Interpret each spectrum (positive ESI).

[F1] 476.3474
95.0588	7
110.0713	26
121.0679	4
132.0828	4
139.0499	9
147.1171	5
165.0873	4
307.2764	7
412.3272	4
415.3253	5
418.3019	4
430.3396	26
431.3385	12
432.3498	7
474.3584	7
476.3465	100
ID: Mass differences fit CH2O2 to 430.3396. Ion formula probably C27H46N3O4+. A better scan would help confirm this. (p = 0.73). Retention 5.7 min.

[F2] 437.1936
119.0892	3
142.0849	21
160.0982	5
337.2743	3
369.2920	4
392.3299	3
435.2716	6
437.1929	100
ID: Ion formula probably C24H30NaO6+. A better scan would help confirm this. Retention 5.8 min.

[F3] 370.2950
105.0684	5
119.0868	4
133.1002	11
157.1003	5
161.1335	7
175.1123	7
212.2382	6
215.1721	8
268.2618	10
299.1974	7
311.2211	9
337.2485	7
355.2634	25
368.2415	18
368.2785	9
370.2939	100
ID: Mass differences fit C3H9N to 311.2211. Ion formula C21H40NO4+; adduct and structure open. A better scan would help confirm this. Retention 5.8 min.

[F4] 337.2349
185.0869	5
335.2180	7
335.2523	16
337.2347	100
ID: Ion formula probably C18H34NaO4+. A better scan would help confirm this. Retention 5.8 min.

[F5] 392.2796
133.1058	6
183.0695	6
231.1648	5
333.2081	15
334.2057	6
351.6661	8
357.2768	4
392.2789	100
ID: Ion formula probably C23H38NO4+. A better scan would help confirm this. Retention 5.9 min.

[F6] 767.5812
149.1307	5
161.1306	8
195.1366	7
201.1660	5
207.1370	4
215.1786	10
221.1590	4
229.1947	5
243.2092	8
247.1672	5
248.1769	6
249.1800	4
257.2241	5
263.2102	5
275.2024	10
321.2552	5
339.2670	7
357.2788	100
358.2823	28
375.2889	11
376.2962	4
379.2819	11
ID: [M+H]+ of C48H78O7; a weak lead is CC(CCC(=O)OC1CCC2(C)C(CCC3C2CC(O)C2(C)C(C(C)CCC(=O)O)CCC32)C1)C1CCC2C3CCC4CC(O)CCC4(C)C3CC(O)C12C or something close to it. (p = 0.52). Retention 5.9 min.
Candidates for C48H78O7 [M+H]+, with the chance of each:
12% CC(CCC(=O)OC1CCC2(C)C(C1)CC(O)C1C2CCC2(C)C(C(C)CCC(=O)O)CCC12)C1CCC2C3C(O)CC4CC(O)CCC4(C)C3CCC12C
8% CC(CCC(=O)OC1CCC2(C)C(CCC3C2CC(O)C2(C)C(C(C)CCC(=O)O)CCC32)C1)C1CCC2C3CCC4CC(O)CCC4(C)C3CC(O)C12C
3% CC(CCC(=O)O)C1CCC2C3C(O)CC4CC(OC(=O)CCC(C)C5CCC6C7CCC8CC(O)CCC8(C)C7CC(O)C56C)CCC4(C)C3CCC12C
3% CC(CCC(=O)OC1CCC2(C)C(C1)CC(O)C1C2CCC2(C)C(C(C)CCC(=O)O)CCC12)C1CCC2C3CC(O)C4CC(O)CCC4(C)C3CCC12C
3% CC(CCC(=O)OC1CC2CC(O)CCC2(C)C2CCC3(C)C(C(C)CCC(=O)O)CCC3C12)C1CCC2C3C(O)CC4CC(O)CCC4(C)C3CCC12C
71% none of these

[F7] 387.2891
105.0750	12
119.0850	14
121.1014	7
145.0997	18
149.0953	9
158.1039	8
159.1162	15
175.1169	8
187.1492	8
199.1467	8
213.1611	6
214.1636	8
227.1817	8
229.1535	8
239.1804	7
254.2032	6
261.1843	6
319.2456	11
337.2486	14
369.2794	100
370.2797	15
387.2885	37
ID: Ion formula probably C25H39O3+. This ion alone may not settle the call. (p = 0.79). Retention 5.9 min.

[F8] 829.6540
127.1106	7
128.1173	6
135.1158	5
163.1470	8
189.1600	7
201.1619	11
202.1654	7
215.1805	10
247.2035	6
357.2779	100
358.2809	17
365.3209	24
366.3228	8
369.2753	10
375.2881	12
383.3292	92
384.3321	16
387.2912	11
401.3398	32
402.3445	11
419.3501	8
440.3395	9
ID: Small ions: 163.1470 C12H19+, 135.1158 C10H15+, 128.1173 C6H14N3+. Formula: undetermined. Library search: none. Retention 6.0 min.

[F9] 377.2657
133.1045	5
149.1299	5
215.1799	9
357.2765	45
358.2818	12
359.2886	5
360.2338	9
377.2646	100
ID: Ion formula probably C21H38NaO4+. This ion alone may not settle the call. Retention 6.1 min.

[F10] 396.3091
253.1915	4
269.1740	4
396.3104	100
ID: Ion formula probably C23H42NO4+. A better scan would help confirm this. Retention 6.1 min.

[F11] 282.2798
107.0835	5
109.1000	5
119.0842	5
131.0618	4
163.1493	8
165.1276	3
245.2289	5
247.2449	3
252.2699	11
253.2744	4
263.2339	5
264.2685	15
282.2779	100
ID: Mass differences fit H2O to 264.2685. Main product ions: 264.2685 C18H34N+, 109.1000 C8H13+. C18H36NO+; most likely C18H35NO as [M+H]+. No structure assigned. Retention 6.2 min.

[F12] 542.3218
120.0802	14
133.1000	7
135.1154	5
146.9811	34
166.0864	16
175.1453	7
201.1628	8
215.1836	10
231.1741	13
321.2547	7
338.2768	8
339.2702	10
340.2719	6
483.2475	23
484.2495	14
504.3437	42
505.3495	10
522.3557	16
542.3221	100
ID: Mass differences fit C3H9N to 483.2475. Ion formula probably C26H50NNaO7P+. (p = 0.56). Retention 6.3 min.

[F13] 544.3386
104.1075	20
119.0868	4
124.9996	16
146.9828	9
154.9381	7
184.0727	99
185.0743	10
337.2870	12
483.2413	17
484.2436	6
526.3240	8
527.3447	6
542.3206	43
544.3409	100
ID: Likely the lipid LPC 20:4 (C28H50NO7P, [M+H]+). (p = 0.71). Retention 6.5 min.

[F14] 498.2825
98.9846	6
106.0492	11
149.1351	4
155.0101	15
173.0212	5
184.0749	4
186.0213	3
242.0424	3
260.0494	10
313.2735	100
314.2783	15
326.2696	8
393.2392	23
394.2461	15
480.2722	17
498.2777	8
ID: Mass differences fit H2O to 480.2722. A weak lead: LPS 16:0, C22H44NO9P, [M+H]+. (p = 0.60). Retention 6.6 min.

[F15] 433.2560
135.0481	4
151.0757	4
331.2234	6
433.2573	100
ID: Main product ions: 331.2234 C19H32NaO3+, 151.0757 C9H11O2+. Ion formula probably C23H38NaO6+. (p = 0.90). Retention 6.8 min.

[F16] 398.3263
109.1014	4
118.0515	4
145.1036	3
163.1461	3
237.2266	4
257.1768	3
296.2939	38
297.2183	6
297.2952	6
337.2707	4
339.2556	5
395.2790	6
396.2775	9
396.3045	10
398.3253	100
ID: Peaks explained: 296.2939 C19H38NO+, 109.1014 C8H13+. Ion formula probably C23H44NO4+. Retention 6.8 min.

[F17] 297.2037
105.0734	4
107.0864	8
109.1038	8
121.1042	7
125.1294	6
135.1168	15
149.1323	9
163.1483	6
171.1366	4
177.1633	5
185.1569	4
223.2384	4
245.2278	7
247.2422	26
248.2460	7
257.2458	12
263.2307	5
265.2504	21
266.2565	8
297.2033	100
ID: Ion formula C15H30NaO4+; adduct and structure open. This ion alone may not settle the call. Retention 6.8 min.

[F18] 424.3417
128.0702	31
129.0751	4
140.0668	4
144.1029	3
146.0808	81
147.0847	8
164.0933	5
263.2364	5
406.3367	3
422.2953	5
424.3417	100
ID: Ion formula probably C25H46NO4+. (p = 0.81). Retention 6.8 min.

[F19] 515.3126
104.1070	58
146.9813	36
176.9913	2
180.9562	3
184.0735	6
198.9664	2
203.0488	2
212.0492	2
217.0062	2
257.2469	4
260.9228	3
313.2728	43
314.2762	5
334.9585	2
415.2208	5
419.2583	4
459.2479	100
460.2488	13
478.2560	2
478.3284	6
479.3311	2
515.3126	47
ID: Mass differences fit C4H8 to 459.2479. Small ions: 104.1070 C5H14NO+. Formula: undetermined. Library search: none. Retention 6.9 min.

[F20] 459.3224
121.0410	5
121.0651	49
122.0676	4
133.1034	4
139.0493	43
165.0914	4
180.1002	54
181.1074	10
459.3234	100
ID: Small ions: 165.0914 C10H13O2+, 139.0493 C6H7N2O2+, 121.0651 C8H9O+. Formula: undetermined. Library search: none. Retention 7.4 min.

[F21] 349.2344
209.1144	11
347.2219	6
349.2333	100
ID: Ion formula probably C19H34NaO4+. This ion alone may not settle the call. (p = 0.53). Retention 7.4 min.

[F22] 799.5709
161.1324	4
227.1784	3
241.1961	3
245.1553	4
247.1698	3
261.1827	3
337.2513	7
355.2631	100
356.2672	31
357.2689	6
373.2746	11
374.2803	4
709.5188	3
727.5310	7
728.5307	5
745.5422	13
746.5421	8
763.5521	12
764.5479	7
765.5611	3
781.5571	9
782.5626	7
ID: [M+H]+ of C48H78O9; a weak lead is CC(CCC(=O)OC1CCC2(C)C(C1)CC(O)C1C2CC(O)C2(C)C(C(C)CCC(=O)O)CCC12)C1CCC2C3C(O)CC4CC(O)CCC4(C)C3CC(O)C12C or something close to it. (p = 0.52). Retention 7.4 min.
Candidates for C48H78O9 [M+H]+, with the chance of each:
30% CC(CCC(=O)OC1CCC2(C)C(C1)CC(O)C1C2CC(O)C2(C)C(C(C)CCC(=O)O)CCC12)C1CCC2C3C(O)CC4CC(O)CCC4(C)C3CC(O)C12C
7% CC(CCC(=O)OC(=O)CCC(C)C1CCC2C3C(O)CC4CC(O)CCC4(C)C3CC(O)C12C)C1CCC2C3C(O)CC4CC(O)CCC4(C)C3CC(O)C12C
63% none of these

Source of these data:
Sample origin: Homo sapiens
Mass spectrometer: maXis
Study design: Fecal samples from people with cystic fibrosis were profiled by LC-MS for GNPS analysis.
Sample: material: feces; clinical group: cystic fibrosis
Dataset: CF Fecal study
Keywords: cystic fibrosis, fecal
Accession: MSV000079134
